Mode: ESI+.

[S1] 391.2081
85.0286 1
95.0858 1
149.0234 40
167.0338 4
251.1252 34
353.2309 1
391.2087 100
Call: Tentative composition C20H32NaO6+. Retention time: 4.6 min.
Peak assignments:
  391.2087 C20H32NaO6+ (precursor)
  251.1252 C12H20NaO4+
  167.0338 C8H7O4+
  149.0234 C8H5O3+

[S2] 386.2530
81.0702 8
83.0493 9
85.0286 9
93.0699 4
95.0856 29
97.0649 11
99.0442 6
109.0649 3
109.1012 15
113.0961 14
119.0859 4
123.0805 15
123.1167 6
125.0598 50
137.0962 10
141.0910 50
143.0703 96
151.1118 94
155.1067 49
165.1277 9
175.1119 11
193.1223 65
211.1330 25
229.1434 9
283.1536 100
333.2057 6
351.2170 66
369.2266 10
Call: Tentative composition C20H36NO6+. Retention time: 4.6 min.
Peak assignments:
  369.2266 C20H33O6+ (loss of NH3)
  351.2170 C20H31O5+ (loss of H2O + NH3)
  333.2057 C20H29O4+ (loss of 2 H2O + NH3)
  283.1536 C15H23O5+
  229.1434 C12H21O4+
  211.1330 C12H19O3+
  193.1223 C12H17O2+
  175.1119 C12H15O+
  165.1277 C11H17O+
  155.1067 C9H15O2+
  151.1118 C10H15O+
  143.0703 C7H11O3+
  141.0910 C8H13O2+
  137.0962 C9H13O+
  125.0598 C7H9O2+
  123.1167 C9H15+
  123.0805 C8H11O+
  119.0859 C9H11+
  113.0961 C7H13O+
  109.1012 C8H13+
  99.0442 C5H7O2+
  97.0649 C6H9O+
  95.0856 C7H11+
  85.0286 C4H5O2+
  83.0493 C5H7O+
  81.0702 C6H9+

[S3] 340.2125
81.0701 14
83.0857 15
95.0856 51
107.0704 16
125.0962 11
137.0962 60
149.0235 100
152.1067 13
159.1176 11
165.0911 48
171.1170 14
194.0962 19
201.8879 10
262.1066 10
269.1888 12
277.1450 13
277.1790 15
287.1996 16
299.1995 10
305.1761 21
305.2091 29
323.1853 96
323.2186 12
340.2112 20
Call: C18H30NO5+; most likely C18H26O5 as [M+NH4]+. No structure assigned. Retention time: 4.6 min.
Peak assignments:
  340.2112 C18H30NO5+ (precursor)
  323.1853 C18H27O5+ (loss of NH3)
  305.1761 C18H25O4+ (loss of H2O + NH3)
  277.1790 C17H25O3+ (loss of CH5NO2)
  277.1450 C16H21O4+ (loss of C2H9NO)
  171.1170 C13H15+
  165.0911 C10H13O2+
  159.1176 C12H15+
  152.1067 C9H14NO+
  149.0235 C8H5O3+
  137.0962 C9H13O+
  125.0962 C8H13O+
  107.0704 C4H11O3+
  95.0856 C7H11+
  83.0857 C6H11+
  81.0701 C6H9+

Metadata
Sample origin: Amycolatopsis
Instrument: Q-Exactive
Study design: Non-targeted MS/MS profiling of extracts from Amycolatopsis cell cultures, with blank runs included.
Preparation in this study: Cell culture extracts analysed by LC-MS/MS on a Q-Exactive instrument.
Method: Q-Exactive LC-MS/MS
Material: cell culture extract
Project: Amycolatopsis Extracts
Accession: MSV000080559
